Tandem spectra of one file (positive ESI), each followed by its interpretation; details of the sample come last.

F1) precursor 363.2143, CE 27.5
55.0551=0.017 (C4H7+)
67.0550=0.017 (C5H7+)
79.0549=0.021 (C6H7+)
81.0706=0.018 (C6H9+)
91.0547=0.019 (C7H7+)
93.0704=0.019 (C7H9+)
95.0857=0.015 (C7H11+)
97.1015=0.016 (C7H13+)
107.0859=0.016 (C8H11+)
119.0860=0.018 (C9H11+)
145.0650=0.018 (C10H9O+)
271.1688=0.017 (C18H23O2+ (CH9NaO3 lost))
345.2042=0.029 (C19H30NaO4+ (H2O lost))
363.2141=1.000 (precursor)
-> Ion C19H32NaO5+, likely [M+Na]+ of C19H32O5; structure open. Confidence 0.85.

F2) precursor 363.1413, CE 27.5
71.0498=0.057 (C4H7O+)
81.0339=0.049 (C5H5O+)
83.0497=0.067 (C5H7O+)
85.0289=0.056 (C4H5O2+)
86.0351=0.059
98.9758=0.072
107.0495=0.052 (C7H7O+)
167.0703=0.184 (C9H11O3+)
213.0977=0.061 (C7H17O7+)
219.0897=0.055
237.0275=0.054
278.1128=0.059 (C13H19NaO5+•)
303.1281=0.094
363.1406=1.000 (precursor)
-> Best ion formula, uncertain: C17H24NaO7+. Confidence 0.68.

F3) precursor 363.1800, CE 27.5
94.0419=0.041
107.0497=0.062 (C7H7O+)
122.0365=0.082
137.0597=1.000 (C8H9O2+)
163.0749=0.054 (C10H11O2+)
167.0705=0.063 (C9H11O3+)
181.0863=0.040 (C10H13O3+)
195.1016=0.114 (C11H15O3+)
-> [M+H]+ of C20H26O6; probably Secoisolariciresinol, COc1cc(CC(CO)C(CO)Cc2ccc(O)c(OC)c2)ccc1O or a near isomer. Confidence 0.86.
Chance of each structure for C20H26O6 [M+H]+: Secoisolariciresinol, COc1cc(CC(CO)C(CO)Cc2ccc(O)c(OC)c2)ccc1O, p=44%; Ligraminol E, COc1cc(CC(CO)Oc2ccc(CCCO)cc2OC)ccc1O, p=14%; Tetrahydrodehydrodiconiferyl alcohol, COc1cc(CC(CO)c2cc(CCCO)cc(OC)c2O)ccc1O, p=8%; other, p=34%

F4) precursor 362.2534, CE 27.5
55.0550=0.435 (C4H7+)
67.0549=0.457 (C5H7+)
69.0703=0.408 (C5H9+)
71.0499=0.494 (C4H7O+)
79.0549=0.595 (C6H7+)
81.0705=0.595 (C6H9+)
91.0444=0.379
91.0552=0.768 (C7H7+)
95.0497=0.544 (C6H7O+)
95.0859=1.000 (C7H11+)
97.0653=0.543 (C6H9O+)
119.0858=0.422 (C9H11+)
133.1015=0.427 (C10H13+)
185.9292=0.410
-> Best ion formula, uncertain: C18H36NO6+. Confidence 0.85.

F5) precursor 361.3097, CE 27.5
55.0551=1.000 (C4H7+)
67.0551=0.461 (C5H7+)
69.0708=0.087 (C5H9+)
79.0549=0.143 (C6H7+)
81.0705=0.495 (C6H9+)
83.0862=0.535 (C6H11+)
93.0704=0.266 (C7H9+)
95.0861=0.385 (C7H11+)
107.0860=0.165 (C8H11+)
109.1016=0.150 (C8H13+)
121.1013=0.115 (C9H13+)
123.1168=0.093 (C9H15+)
135.1169=0.107 (C10H15+)
361.3103=0.250 (precursor)
-> Likely the lipid FA 24:4 (C24H40O2, [M+H]+). Confidence 0.81.

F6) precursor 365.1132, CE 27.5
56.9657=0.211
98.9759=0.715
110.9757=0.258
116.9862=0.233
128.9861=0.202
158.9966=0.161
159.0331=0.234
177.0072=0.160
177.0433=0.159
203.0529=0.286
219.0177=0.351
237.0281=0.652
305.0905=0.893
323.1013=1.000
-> Probably not a sample metabolite as such: calcium adduct ion, CaC13H25O9+. Confidence 0.72.

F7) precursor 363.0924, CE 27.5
57.0344=0.084 (C3H5O+)
71.0500=0.372 (C4H7O+)
83.0500=0.059 (C5H7O+)
85.0291=0.106 (C4H5O2+)
86.0355=0.051
95.0133=0.862 (C5H3O2+)
98.9758=0.077
113.0237=1.000 (C5H5O3+)
113.0601=0.064 (C6H9O2+)
141.0182=0.079 (C6H5O4+)
167.0705=0.086 (C9H11O3+)
169.0497=0.430 (C8H9O4+)
187.0603=0.257 (C8H11O5+)
278.1133=0.052
-> Best ion formula, uncertain: C14H19O11+. Confidence 0.87.

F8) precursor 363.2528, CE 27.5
55.0551=0.441 (C4H7+)
57.0344=0.222 (C3H5O+)
67.0551=0.249 (C5H7+)
81.0705=0.145 (C6H9+)
83.0863=0.192 (C6H11+)
85.0654=0.268 (C5H9O+)
91.0547=0.097 (C7H7+)
93.0705=0.131 (C7H9+)
95.0497=0.330 (C6H7O+)
95.0861=0.102 (C7H11+)
113.0601=1.000 (C6H9O2+)
121.0649=0.110 (C8H9O+)
237.1482=0.134 (C14H21O3+)
245.1531=0.117 (C16H21O2+)
-> Ion C22H35O4+, likely [M+H]+ of C22H34O4; structure open. Confidence 0.84.

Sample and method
Study organism: Callistemon rigidus
MS platform: Q Exactive
Study: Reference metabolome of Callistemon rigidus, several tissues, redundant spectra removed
